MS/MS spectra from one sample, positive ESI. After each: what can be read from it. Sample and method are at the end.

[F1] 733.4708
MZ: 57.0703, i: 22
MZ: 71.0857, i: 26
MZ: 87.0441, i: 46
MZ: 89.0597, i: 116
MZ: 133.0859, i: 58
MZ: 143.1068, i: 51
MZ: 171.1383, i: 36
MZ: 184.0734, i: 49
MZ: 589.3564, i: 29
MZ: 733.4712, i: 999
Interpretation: By mass alone: 171.1383 C10H19O2+, 143.1068 C8H15O2+, 89.0597 C4H9O2+, 87.0441 C4H7O2+, 71.0857 C5H11+. Tentative formulas, best first: C38H69O13+ 0.19. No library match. Retention time: 446 s.

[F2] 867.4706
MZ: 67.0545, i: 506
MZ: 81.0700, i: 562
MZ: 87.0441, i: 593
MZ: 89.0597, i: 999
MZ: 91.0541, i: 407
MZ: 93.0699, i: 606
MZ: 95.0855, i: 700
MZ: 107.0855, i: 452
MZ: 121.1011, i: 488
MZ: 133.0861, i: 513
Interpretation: C43H72NaO16+; most likely C43H72O16 as [M+Na]+. No structure assigned. This ion alone may not settle the call. Estimated probability 0.73. Retention time: 445 s.

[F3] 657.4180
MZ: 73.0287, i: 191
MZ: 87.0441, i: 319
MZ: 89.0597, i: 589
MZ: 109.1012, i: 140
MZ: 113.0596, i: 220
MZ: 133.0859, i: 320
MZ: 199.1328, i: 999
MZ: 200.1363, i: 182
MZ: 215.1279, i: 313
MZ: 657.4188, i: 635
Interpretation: C33H62NaO11+; most likely C33H62O11 as [M+Na]+. No structure assigned. This ion alone may not settle the call. Estimated probability 0.80. Retention time: 447 s.

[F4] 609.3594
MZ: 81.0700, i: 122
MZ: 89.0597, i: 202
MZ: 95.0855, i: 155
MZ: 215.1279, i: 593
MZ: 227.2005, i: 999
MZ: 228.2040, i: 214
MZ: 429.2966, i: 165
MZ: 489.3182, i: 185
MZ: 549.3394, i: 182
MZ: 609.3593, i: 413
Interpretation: Neutral losses: C2H4O2 to 549.3394, C6H12O6 to 429.2966. By mass alone: 95.0855 C7H11+, 89.0597 C4H9O2+, 81.0700 C6H9+. Tentative formulas, best first: C28H53N2O12+ 0.12. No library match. Retention time: 447 s.

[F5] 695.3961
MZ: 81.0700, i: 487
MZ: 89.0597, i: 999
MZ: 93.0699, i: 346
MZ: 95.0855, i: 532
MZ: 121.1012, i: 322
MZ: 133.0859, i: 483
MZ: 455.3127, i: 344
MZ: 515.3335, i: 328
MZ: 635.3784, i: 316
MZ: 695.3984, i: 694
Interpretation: Neutral losses: C6H12O6 to 515.3335. By mass alone: 121.1012 C9H13+, 95.0855 C7H11+, 93.0699 C7H9+, 89.0597 C4H9O2+, 81.0700 C6H9+. Tentative formulas, best first: C35H60NaO12+ 0.20; C32H59N2O14+ 0.11. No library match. Retention time: 448 s.

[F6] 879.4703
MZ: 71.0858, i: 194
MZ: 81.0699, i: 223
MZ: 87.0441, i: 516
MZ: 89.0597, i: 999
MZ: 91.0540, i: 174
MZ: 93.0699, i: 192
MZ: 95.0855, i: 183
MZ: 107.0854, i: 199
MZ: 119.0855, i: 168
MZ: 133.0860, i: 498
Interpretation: Ion formula probably C44H72NaO16+. This ion alone may not settle the call. Estimated probability 0.67. Retention time: 448 s.

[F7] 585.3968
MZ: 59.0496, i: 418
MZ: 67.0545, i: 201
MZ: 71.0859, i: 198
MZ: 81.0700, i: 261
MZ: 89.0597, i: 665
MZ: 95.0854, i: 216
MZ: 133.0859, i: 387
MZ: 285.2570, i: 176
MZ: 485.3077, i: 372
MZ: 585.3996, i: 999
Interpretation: Ion formula probably C30H58NaO9+. This spectrum alone may not be enough to confirm it. Estimated probability 0.59. Retention time: 449 s.
Candidates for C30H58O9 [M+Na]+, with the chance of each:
CCCCCCCCCCCCCCCCCC(=O)OCCOCCOCCOCCOCCOCC(=O)O 35%
none of these 65%

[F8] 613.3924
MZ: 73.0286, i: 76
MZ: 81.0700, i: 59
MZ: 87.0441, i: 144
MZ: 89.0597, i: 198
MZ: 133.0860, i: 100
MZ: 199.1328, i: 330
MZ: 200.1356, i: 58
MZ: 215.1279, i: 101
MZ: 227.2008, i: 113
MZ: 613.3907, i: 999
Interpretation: By mass alone: 89.0597 C4H9O2+, 87.0441 C4H7O2+, 81.0700 C6H9+, 73.0286 C3H5O2+. Tentative formulas, best first: C33H57O10+ 0.27. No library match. Retention time: 448 s.

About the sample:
Species: Homo sapiens
Mass spectrometer: Q Exactive
Study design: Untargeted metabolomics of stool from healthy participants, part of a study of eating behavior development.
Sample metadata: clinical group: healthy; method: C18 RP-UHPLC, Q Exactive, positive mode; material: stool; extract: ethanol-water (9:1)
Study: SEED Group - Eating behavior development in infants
